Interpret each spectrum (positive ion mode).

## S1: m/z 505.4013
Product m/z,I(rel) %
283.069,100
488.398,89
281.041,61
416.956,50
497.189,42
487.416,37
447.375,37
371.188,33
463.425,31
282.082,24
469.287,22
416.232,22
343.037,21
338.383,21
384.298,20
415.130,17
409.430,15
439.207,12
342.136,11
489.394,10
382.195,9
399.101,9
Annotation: Ion formula probably C30H53N2O4+. A better scan would help confirm this. Much of the strong signal is not assigned to this ion. Observed at 16.0 min.

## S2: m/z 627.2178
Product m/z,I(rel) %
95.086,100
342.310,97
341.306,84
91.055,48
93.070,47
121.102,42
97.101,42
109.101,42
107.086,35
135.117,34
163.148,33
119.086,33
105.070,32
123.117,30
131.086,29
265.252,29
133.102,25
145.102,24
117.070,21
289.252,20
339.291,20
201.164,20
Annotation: Fragments with one fitting formula: 163.148 C12H19+, 145.102 C11H13+, 135.117 C10H15+, 133.102 C10H13+, 131.086 C10H11+, 123.117 C9H15+, 121.102 C9H13+, 119.086 C9H11+, 117.070 C9H9+, 109.101 C8H13+, 107.086 C8H11+, 105.070 C8H9+, 97.101 C7H13+, 95.086 C7H11+, 93.070 C7H9+, 91.055 C7H7+. Possible markers: 91.055 (benzyl or tropylium). No confident formula. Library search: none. Observed at 16.0 min.

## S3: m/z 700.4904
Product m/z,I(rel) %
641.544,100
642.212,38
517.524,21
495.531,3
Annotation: Ion formula probably C36H72NNaO8P+. Much of the strong signal is not assigned to this ion. Observed at 16.1 min.

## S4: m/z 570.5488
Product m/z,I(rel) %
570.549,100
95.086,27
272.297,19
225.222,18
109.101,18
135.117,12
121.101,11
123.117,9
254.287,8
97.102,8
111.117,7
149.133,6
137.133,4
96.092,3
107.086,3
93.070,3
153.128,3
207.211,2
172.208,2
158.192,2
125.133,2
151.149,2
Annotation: Fragments with one fitting formula: 153.128 C10H17O+, 151.149 C11H19+, 149.133 C11H17+, 137.133 C10H17+, 135.117 C10H15+, 125.133 C9H17+, 123.117 C9H15+, 121.101 C9H13+, 111.117 C8H15+, 109.101 C8H13+, 107.086 C8H11+, 97.102 C7H13+, 95.086 C7H11+, 93.070 C7H9+. No confident formula. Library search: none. Observed at 16.1 min.

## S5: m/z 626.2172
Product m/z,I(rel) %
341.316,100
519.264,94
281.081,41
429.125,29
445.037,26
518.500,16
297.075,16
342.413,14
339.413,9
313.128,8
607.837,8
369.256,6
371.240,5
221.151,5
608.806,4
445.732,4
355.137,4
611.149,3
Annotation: Likely siloxane background ion. A better scan would help confirm this. (p = 0.93). Observed at 16.1 min.

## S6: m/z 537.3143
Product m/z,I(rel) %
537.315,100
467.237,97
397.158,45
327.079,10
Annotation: Ion formula probably C33H46O4P+. Class: Organic phosphoric acids and derivatives. (p = 0.81). Observed at 16.1 min.
Chance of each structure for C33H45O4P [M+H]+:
- tris[4-(2-methylbutan-2-yl)phenyl] phosphate, CCC(C)(C)c1ccc(OP(=O)(Oc2ccc(C(C)(C)CC)cc2)Oc2ccc(C(C)(C)CC)cc2)cc1 (36%)
- tris[2-(2-methylbutan-2-yl)phenyl] phosphate, CCC(C)(C)c1ccccc1OP(=O)(Oc1ccccc1C(C)(C)CC)Oc1ccccc1C(C)(C)CC (10%)
- tris(2-pentylphenyl) phosphate, CCCCCc1ccccc1OP(=O)(Oc1ccccc1CCCCC)Oc1ccccc1CCCCC (4%)
- tris(4-pentylphenyl) phosphate, CCCCCc1ccc(OP(=O)(Oc2ccc(CCCCC)cc2)Oc2ccc(CCCCC)cc2)cc1 (4%)
- none of these (46%)
Peaks:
- 327.079 C18H16O4P+
- 397.158 C23H26O4P+ (loss of C10H20)
- 467.237 C28H36O4P+ (loss of C5H10)
- 537.315 C33H46O4P+ precursor

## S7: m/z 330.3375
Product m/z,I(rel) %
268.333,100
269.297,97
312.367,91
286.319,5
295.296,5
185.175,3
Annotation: Ion formula probably C20H44NO2+. A better scan would help confirm this. Much of the strong signal is not assigned to this ion. Observed at 16.2 min.

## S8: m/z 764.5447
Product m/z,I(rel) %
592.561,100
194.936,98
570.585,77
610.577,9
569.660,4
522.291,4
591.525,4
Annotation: Ion formula probably C40H79NO10P+. A better scan would help confirm this. (p = 0.68). Observed at 16.2 min.
Peaks:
- 570.585 C36H76NO3+ (loss of C4H3O7P)
- 610.577 C38H76NO4+ (loss of C2H3O6P)

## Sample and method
Organism or sample type: Homo sapiens
MS platform: LTQ Orbitrap Velos
Study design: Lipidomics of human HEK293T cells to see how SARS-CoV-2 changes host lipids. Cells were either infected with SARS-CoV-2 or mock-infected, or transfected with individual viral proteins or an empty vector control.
Treatment: GFP plasmid
Time: 48 h
Material: cells
Strain: HEK293T
Study: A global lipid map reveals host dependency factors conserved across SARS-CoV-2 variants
